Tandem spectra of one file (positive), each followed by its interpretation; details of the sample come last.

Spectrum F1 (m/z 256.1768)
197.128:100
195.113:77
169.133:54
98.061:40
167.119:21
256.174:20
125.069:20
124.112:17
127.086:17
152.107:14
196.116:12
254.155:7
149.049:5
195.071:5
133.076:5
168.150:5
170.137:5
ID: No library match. No confident formula. Low-mass fragments fit 169.133 C9H17N2O+. RT = 0.5 min

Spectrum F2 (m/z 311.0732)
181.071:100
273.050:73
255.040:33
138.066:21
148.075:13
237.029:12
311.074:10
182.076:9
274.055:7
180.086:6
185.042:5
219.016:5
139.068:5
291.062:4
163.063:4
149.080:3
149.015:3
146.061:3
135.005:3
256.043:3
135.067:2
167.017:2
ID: Composition C12H16NaO8+; not identified further. This ion alone may not settle the call. Some main peaks are unassigned, so the spectrum may be mixed. RT = 0.7 min

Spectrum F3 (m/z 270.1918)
211.143:100 (C11H19N2O2+ loss of CH5N3)
183.149:54 (C10H19N2O+ loss of C2H5N3O)
270.191:24 (precursor)
141.102:13 (C7H13N2O+)
138.127:11 (C9H16N+)
166.122:9 (C10H16NO+)
98.058:9
212.145:8
184.152:6
253.164:6 (C12H21N4O2+ loss of NH3)
113.107:3
85.040:3
86.096:2
182.162:2
254.168:2
ID: [M+H]+ of C12H23N5O2; a weak lead is cyclo(L-Leu-Arg), CC(C)CC1NC(=O)C(CCCNC(=N)N)NC1=O or something close to it. RT = 0.8 min.
Possible structures for C12H23N5O2 [M+H]+ (probability): cyclo(L-Leu-Arg), CC(C)CC1NC(=O)C(CCCNC(=N)N)NC1=O 0.36 | CCC(C)C1NC(=O)C(CCCNC(=N)N)NC1=O (in silico) 0.08 | something else 0.56

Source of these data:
Source given for the study: food fermentation metagenome
Acquired on: maXis
Method: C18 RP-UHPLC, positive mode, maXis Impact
Extract: ethanol
Dataset: GFOP - Food - Plate6 chocolate tea egg
Accession: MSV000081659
